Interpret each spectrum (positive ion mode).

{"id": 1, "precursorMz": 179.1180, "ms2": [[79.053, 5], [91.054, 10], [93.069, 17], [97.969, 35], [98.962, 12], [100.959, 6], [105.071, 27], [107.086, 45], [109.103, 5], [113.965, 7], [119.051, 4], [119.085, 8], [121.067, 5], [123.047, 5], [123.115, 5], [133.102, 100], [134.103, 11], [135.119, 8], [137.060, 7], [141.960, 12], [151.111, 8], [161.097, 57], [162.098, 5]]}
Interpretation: The ion is C10H15N2O+. Eluted at 3.3 min.

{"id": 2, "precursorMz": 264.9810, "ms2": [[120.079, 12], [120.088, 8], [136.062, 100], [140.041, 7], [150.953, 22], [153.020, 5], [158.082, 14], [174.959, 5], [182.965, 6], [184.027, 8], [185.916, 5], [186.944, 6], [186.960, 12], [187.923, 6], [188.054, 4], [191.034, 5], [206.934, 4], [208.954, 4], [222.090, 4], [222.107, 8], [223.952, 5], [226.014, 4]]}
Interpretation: Reads as inorganic or metal-containing ion. A better scan would help confirm this. Eluted at 1.1 min.

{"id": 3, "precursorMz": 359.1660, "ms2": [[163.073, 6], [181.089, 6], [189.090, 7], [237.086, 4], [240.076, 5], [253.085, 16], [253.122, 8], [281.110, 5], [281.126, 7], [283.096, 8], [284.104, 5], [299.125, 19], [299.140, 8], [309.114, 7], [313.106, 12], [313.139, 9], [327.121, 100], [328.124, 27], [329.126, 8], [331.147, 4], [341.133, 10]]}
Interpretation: Reads as metal adduct ion. Eluted at 3.9 min.

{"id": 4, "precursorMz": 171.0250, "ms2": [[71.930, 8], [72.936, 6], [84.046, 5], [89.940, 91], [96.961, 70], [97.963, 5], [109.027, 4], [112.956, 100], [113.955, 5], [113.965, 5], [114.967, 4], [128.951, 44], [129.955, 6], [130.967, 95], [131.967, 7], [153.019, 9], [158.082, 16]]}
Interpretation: Reads as inorganic or metal-containing ion. Eluted at 1.2 min.

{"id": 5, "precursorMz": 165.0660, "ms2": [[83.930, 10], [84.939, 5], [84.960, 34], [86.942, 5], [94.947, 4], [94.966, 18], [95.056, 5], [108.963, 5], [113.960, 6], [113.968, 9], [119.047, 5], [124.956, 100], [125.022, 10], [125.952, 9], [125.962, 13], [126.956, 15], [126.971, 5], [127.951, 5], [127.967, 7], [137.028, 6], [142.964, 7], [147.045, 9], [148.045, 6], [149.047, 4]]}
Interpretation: Reads as inorganic or metal-containing ion. A better scan would help confirm this. Eluted at 2.9 min.

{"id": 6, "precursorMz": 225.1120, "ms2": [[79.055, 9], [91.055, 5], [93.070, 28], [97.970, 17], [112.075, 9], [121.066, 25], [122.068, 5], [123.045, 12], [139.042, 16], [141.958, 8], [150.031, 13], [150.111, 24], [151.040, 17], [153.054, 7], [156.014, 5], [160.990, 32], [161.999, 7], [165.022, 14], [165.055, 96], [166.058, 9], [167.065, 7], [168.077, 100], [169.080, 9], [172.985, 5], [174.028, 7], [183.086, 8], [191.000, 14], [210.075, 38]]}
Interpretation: Likely formula C12H16O4 ([M+H]+, ion C12H17O4+). Eluted at 2.1 min.
Peak formulas, by exact mass: 79.055 C6H7+; 91.055 C7H7+; 93.070 C7H9+; 121.066 C8H9O+; 123.045 C7H7O2+; 151.040 C8H7O3+ loss of C4H10O; 153.054 C8H9O3+ loss of C4H8O; 165.055 C9H9O3+ loss of C3H8O

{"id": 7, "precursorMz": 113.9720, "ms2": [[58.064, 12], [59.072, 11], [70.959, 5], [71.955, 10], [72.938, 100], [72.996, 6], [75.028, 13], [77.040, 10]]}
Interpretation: Reads as inorganic or metal-containing ion. A better scan would help confirm this. Eluted at 1.3 min.

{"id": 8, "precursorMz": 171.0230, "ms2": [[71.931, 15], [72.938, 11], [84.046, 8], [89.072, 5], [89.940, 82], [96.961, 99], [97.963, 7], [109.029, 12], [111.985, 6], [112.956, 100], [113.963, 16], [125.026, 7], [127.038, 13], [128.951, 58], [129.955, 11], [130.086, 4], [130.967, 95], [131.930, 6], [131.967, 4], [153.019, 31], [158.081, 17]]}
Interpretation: Reads as inorganic or metal-containing ion. Eluted at 1.2 min.

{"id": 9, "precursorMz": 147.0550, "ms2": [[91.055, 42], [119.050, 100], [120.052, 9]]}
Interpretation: The ion is C8H7N2O+. Eluted at 2.4 min.

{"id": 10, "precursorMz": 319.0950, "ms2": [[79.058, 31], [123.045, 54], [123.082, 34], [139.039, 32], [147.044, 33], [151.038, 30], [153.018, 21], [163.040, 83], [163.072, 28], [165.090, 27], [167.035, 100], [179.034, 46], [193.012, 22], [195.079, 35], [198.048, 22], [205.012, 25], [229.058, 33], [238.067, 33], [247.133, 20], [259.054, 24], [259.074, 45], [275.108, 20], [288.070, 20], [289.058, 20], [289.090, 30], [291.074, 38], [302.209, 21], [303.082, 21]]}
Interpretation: Ion formula probably C20H15O4+. A better scan would help confirm this. Eluted at 3.6 min.
Peak formulas, by exact mass: 123.045 C7H7O2+; 139.039 C7H7O3+; 147.044 C9H7O2+; 151.038 C8H7O3+; 153.018 C7H5O4+; 163.040 C9H7O3+; 167.035 C8H7O4+; 179.034 C9H7O4+; 195.079 C14H11O+; 259.074 C18H11O2+ loss of C2H4O2; 275.108 C19H15O2+ loss of CO2

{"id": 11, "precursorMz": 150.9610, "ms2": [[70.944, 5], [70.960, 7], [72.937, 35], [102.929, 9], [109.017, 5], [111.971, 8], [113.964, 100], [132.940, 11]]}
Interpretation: Reads as inorganic or metal-containing ion. Eluted at 0.7 min.

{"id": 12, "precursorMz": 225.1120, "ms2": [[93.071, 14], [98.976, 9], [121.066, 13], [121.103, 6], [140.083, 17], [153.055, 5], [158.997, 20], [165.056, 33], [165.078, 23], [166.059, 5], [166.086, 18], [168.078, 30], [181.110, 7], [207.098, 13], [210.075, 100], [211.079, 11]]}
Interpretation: Ion formula probably C12H17O4+. A better scan would help confirm this. Eluted at 3.1 min.

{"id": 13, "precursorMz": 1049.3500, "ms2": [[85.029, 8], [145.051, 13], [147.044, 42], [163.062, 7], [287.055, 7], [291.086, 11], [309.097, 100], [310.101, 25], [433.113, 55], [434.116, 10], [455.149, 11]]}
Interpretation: Ion formula probably C49H61O25+. Eluted at 3.6 min.
Peak formulas, by exact mass: 85.029 C4H5O2+; 145.051 C6H9O4+; 147.044 C9H7O2+; 287.055 C15H11O6+; 291.086 C15H15O6+; 309.097 C15H17O7+; 433.113 C21H21O10+; 455.149 C28H23O6+

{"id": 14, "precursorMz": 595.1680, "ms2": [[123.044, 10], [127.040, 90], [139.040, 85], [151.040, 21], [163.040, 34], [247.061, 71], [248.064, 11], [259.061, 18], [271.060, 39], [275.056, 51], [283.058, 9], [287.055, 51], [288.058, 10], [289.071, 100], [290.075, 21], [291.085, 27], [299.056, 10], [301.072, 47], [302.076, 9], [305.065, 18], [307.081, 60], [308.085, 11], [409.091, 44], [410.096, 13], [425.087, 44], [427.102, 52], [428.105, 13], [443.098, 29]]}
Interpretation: Ion formula probably C27H31O15+. A better scan would help confirm this. Eluted at 1.9 min.
Structure candidates for C27H31O15 [M]+, most likely first: Cyanidin-3-O-rutinoside, CC1OC(OCC2OC(Oc3cc4c(O)cc(O)cc4[o+]c3-c3ccc(O)c(O)c3)C(O)C(O)C2O)C(O)C(O)C1O (0.24); other (0.76)
Peak formulas, by exact mass: 123.044 C7H7O2+; 127.040 C6H7O3+; 139.040 C7H7O3+; 151.040 C8H7O3+; 163.040 C9H7O3+; 247.061 C13H11O5+; 259.061 C14H11O5+; 271.060 C15H11O5+; 275.056 C14H11O6+; 283.058 C16H11O5+; 287.055 C15H11O6+; 289.071 C15H13O6+; 291.085 C15H15O6+; 299.056 C16H11O6+; 301.072 C16H13O6+; 305.065 C15H13O7+; 307.081 C15H15O7+; 427.102 C22H19O9+; 443.098 C22H19O10+

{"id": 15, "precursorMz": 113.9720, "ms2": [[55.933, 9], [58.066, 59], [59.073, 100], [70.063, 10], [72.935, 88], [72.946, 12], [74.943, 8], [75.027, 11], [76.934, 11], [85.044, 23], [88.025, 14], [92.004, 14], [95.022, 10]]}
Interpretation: Reads as inorganic or metal-containing ion. A better scan would help confirm this. Eluted at 1.8 min.

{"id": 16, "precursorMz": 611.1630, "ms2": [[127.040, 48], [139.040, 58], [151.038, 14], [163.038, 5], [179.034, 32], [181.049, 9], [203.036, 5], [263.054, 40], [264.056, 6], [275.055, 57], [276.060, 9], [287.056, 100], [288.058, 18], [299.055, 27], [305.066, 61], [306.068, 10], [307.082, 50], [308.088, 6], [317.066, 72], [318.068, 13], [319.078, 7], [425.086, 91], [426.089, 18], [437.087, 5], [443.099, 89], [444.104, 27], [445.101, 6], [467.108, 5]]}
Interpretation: Ion formula probably C27H31O16+. A better scan would help confirm this. Eluted at 1.4 min.
Peak formulas, by exact mass: 127.040 C6H7O3+; 139.040 C7H7O3+; 151.038 C8H7O3+; 163.038 C9H7O3+; 179.034 C9H7O4+; 181.049 C9H9O4+; 203.036 C11H7O4+; 263.054 C13H11O6+; 275.055 C14H11O6+; 287.056 C15H11O6+; 299.055 C16H11O6+; 305.066 C15H13O7+; 307.082 C15H15O7+; 317.066 C16H13O7+

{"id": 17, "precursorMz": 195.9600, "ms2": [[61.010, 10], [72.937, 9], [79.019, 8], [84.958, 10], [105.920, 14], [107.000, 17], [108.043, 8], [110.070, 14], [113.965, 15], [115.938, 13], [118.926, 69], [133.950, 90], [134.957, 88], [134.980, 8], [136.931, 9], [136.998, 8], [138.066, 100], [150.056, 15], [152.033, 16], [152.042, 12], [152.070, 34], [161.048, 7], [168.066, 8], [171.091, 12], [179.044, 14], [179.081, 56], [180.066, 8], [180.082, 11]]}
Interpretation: Reads as chromium adduct ion (CrCH8N2O4S+). Eluted at 0.7 min.

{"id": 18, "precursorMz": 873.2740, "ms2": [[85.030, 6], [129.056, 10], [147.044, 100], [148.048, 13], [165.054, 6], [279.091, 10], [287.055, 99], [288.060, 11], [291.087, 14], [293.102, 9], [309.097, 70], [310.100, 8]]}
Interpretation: Ion formula probably C42H49O20+. Another ion of the same compound would help confirm this. Eluted at 3.9 min.
Peak formulas, by exact mass: 85.030 C4H5O2+; 147.044 C9H7O2+; 165.054 C9H9O3+; 287.055 C15H11O6+; 291.087 C15H15O6+; 293.102 C15H17O6+; 309.097 C15H17O7+

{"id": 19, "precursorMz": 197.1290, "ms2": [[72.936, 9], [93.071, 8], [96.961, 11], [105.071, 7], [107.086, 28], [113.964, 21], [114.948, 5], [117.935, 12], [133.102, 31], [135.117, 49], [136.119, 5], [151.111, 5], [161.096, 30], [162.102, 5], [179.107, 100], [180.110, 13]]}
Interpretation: Ion formula probably C10H17N2O2+. Eluted at 3.3 min.

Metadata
Sample origin: Camellia sinensis
Sample metadata: material: green tea
Title: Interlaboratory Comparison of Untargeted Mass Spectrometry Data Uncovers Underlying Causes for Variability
